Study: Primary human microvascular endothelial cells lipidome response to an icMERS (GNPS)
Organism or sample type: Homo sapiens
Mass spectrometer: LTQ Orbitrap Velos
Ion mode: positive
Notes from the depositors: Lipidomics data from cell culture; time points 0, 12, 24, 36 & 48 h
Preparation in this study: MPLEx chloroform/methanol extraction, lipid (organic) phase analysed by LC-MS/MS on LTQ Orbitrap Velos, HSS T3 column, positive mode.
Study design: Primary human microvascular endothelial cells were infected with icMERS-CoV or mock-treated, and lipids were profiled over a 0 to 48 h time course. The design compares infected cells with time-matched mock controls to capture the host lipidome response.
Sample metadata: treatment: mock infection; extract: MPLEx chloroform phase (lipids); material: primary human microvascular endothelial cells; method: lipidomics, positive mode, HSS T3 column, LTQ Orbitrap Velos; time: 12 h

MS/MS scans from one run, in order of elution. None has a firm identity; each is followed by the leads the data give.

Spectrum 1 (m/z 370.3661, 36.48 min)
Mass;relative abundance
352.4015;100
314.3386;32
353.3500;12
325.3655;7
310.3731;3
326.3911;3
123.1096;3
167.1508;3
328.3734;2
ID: Tentative composition C23H48NO2+. Some main peaks are unassigned, so the spectrum may be mixed.

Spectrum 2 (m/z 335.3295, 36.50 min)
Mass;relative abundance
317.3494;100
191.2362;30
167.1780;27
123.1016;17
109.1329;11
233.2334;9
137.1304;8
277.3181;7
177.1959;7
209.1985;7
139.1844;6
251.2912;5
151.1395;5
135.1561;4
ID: The ion is C23H43O+. This scan alone may not settle the call. Some main peaks are unassigned, so the spectrum may be mixed.

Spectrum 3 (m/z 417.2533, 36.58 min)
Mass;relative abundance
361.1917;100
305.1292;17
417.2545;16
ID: Ion C25H38O3P+, likely [M+H]+ of C25H37O3P; structure open. Likely class: Benzene and substituted derivatives. Confidence 0.87.
Annotated peaks: 305.1292 = C17H22O3P+ | 361.1917 = C21H30O3P+ loss of C4H8 | 417.2545 = C25H38O3P+ precursor
Ranked candidates for C25H37O3P [M+H]+: CC(C)(C)c1ccc(OP(C)(=O)Oc2ccc(C(C)(C)C)cc2C(C)(C)C)cc1 (in silico): 0.08 | Cc1ccc(OP(O)Oc2ccc(C(C)(C)C)cc2C(C)(C)C)c(C(C)(C)C)c1: 0.05 | Cc1cc(C(C)(C)C)ccc1OP(O)Oc1ccc(C(C)(C)C)cc1C(C)(C)C: 0.04 | other: 0.83

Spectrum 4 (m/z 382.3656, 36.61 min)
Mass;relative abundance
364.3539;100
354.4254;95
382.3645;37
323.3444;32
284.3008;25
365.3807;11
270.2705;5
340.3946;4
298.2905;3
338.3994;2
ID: The ion is C24H48NO2+. This scan alone may not settle the call. Some main peaks are unassigned, so the spectrum may be mixed.

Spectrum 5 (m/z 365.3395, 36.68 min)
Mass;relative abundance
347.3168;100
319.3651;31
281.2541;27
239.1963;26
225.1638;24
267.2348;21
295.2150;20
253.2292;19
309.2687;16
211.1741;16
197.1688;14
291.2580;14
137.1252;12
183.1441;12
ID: The ion is C24H45O2+. This scan alone may not settle the call. Some main peaks are unassigned, so the spectrum may be mixed.

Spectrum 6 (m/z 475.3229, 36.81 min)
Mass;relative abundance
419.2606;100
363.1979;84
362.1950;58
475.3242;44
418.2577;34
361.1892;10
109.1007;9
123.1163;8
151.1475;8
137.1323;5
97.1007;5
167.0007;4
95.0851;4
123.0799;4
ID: Losses from the precursor: C4H8 to 419.2606. Fragments with one fitting formula: 151.1475 C11H19+, 137.1323 C10H17+, 123.1163 C9H15+, 109.1007 C8H13+. Formula: undetermined. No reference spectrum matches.

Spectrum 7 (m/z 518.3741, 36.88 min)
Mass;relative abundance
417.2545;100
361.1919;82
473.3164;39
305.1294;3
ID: Losses from the precursor: C2H7N to 473.3164. Candidate ion formulas, none certain: C31H53NO3P+ 0.23. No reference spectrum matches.

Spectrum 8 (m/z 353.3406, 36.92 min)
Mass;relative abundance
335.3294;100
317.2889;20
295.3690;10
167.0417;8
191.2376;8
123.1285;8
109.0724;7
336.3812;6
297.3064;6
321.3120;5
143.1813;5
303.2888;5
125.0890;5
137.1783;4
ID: Tentatively the lipid FA 23:1 (C23H44O2, [M+H]+). Confidence 0.58.
Annotated peaks: 335.3294 = C23H43O+ loss of H2O

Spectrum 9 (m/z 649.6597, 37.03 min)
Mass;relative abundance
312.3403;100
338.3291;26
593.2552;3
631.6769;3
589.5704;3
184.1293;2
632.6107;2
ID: Tentative composition C42H85N2O2+. This scan alone may not settle the call.

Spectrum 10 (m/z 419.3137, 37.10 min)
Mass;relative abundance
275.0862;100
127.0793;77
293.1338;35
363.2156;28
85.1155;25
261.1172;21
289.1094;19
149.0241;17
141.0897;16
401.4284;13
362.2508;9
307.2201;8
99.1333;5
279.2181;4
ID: Tentative composition C26H43O4+. Some main peaks are unassigned, so the spectrum may be mixed.

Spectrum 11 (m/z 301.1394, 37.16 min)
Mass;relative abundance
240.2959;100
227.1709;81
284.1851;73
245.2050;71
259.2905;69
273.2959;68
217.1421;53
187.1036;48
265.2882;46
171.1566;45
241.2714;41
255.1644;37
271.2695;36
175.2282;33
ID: Tentative composition C16H22NaO4+. This scan alone may not settle the call.

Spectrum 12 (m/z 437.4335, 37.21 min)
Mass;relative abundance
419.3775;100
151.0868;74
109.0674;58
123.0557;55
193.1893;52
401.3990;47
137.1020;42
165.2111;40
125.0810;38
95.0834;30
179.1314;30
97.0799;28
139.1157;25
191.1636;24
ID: The ion is C29H57O2+. This scan alone may not settle the call. Some main peaks are unassigned, so the spectrum may be mixed.

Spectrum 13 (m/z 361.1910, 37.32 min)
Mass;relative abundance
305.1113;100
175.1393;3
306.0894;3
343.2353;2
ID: Tentative composition C21H30O3P+. This scan alone may not settle the call. Some main peaks are unassigned, so the spectrum may be mixed.

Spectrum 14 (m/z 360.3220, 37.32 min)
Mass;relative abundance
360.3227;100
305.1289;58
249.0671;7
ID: The ion is C22H43NNaO+. Another ion of the same compound would help confirm this.

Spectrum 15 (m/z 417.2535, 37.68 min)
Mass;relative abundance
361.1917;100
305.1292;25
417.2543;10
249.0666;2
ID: Ion C25H38O3P+, likely [M+H]+ of C25H37O3P; structure open. Likely class: Benzene and substituted derivatives. Confidence 0.88.
Annotated peaks: 305.1292 = C17H22O3P+ | 361.1917 = C21H30O3P+ loss of C4H8 | 417.2543 = C25H38O3P+ precursor
Ranked candidates for C25H37O3P [M+H]+: CC(C)(C)c1ccc(OP(C)(=O)Oc2ccc(C(C)(C)C)cc2C(C)(C)C)cc1 (in silico): 0.08 | Cc1ccc(OP(O)Oc2ccc(C(C)(C)C)cc2C(C)(C)C)c(C(C)(C)C)c1: 0.05 | Cc1cc(C(C)(C)C)ccc1OP(O)Oc1ccc(C(C)(C)C)cc1C(C)(C)C: 0.04 | other: 0.83

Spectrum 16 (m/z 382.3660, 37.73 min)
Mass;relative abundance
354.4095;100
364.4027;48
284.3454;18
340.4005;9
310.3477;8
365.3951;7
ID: The ion is C24H48NO2+. This scan alone may not settle the call. Some main peaks are unassigned, so the spectrum may be mixed.

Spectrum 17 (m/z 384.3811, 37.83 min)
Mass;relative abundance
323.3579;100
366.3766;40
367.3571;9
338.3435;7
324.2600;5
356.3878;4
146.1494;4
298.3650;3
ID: Tentative composition C24H50NO2+. This scan alone may not settle the call. Some main peaks are unassigned, so the spectrum may be mixed.

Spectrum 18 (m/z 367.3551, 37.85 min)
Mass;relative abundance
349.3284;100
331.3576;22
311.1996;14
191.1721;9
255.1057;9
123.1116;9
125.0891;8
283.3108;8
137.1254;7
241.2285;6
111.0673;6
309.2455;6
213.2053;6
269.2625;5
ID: The ion is C24H47O2+. This scan alone may not settle the call. Some main peaks are unassigned, so the spectrum may be mixed.

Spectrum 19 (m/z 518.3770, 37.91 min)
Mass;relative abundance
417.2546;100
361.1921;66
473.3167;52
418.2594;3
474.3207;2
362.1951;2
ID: Candidate ion formulas, none certain: C38H48N+ 0.25. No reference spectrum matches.

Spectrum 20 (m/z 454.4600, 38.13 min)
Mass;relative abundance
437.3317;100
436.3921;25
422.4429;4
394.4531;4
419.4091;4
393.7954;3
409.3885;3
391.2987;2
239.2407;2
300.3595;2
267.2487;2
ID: Tentative composition C29H60NO2+. Some main peaks are unassigned, so the spectrum may be mixed.

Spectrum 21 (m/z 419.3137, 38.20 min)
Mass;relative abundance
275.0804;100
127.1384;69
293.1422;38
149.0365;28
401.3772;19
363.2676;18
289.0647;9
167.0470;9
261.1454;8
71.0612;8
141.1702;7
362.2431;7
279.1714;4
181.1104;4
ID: Tentative composition C26H43O4+. Some main peaks are unassigned, so the spectrum may be mixed.

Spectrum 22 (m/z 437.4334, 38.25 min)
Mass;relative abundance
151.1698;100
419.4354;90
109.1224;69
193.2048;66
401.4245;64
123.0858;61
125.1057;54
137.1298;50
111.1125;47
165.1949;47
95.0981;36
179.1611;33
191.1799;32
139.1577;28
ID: The ion is C29H57O2+. This scan alone may not settle the call. Some main peaks are unassigned, so the spectrum may be mixed.

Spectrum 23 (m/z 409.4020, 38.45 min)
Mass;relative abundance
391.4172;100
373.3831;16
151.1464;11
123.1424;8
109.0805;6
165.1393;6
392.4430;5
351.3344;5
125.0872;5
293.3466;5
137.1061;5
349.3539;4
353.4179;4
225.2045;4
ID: The ion is C27H53O2+. This scan alone may not settle the call. Some main peaks are unassigned, so the spectrum may be mixed.

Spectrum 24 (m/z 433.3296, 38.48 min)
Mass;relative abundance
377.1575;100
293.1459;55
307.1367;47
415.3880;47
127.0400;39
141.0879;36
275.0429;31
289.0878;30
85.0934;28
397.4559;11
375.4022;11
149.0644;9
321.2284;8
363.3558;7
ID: Tentative composition C27H45O4+. This scan alone may not settle the call. Some main peaks are unassigned, so the spectrum may be mixed.

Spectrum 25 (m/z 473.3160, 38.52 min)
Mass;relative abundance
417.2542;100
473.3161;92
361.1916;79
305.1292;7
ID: Ion C29H46O3P+, likely [M+H]+ of C29H45O3P; structure open. Likely class: Benzene and substituted derivatives. Confidence 0.70.
Annotated peaks: 305.1292 = C17H22O3P+ | 361.1916 = C21H30O3P+ | 417.2542 = C25H38O3P+ loss of C4H8 | 473.3161 = C29H46O3P+ precursor
Ranked candidates for C29H45O3P [M+H]+: CC(C)(C)c1ccc(OP(C)(=O)Oc2ccc(C(C)(C)C)cc2C(C)(C)C)c(C(C)(C)C)c1: 0.30 | bis(2,4-ditert-butylphenyl) methyl phosphite, COP(Oc1ccc(C(C)(C)C)cc1C(C)(C)C)Oc1ccc(C(C)(C)C)cc1C(C)(C)C: 0.11 | Cc1cc(C(C)(C)C)c(OP(O)Oc2ccc(C(C)(C)C)cc2C(C)(C)C)c(C(C)(C)C)c1: 0.04 | Cc1cc(C(C)(C)C)cc(C(C)(C)C)c1OP(O)Oc1ccc(C(C)(C)C)cc1C(C)(C)C: 0.03 | other: 0.52

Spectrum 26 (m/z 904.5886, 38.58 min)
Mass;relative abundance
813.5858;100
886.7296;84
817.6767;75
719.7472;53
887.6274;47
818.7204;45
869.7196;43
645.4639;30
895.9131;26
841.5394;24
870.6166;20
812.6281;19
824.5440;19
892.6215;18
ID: Tentative composition C47H87NO13P+. Some main peaks are unassigned, so the spectrum may be mixed.

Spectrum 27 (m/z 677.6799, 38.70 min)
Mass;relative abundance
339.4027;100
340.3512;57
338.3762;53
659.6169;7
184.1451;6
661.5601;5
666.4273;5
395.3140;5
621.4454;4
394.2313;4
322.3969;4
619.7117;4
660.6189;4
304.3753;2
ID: Tentative composition C44H87N2O2+. What was isolated is the M+2 isotope of that ion.

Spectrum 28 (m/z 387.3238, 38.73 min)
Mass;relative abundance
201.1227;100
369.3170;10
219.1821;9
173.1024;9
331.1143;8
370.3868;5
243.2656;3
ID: Tentative composition C24H44NaO2+. Another ion of the same compound would help confirm this.

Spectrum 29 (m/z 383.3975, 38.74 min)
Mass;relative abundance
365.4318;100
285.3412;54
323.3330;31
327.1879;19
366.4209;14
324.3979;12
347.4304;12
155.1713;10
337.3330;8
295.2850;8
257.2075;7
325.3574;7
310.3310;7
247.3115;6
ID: Tentative composition C24H51N2O+. This scan alone may not settle the call.
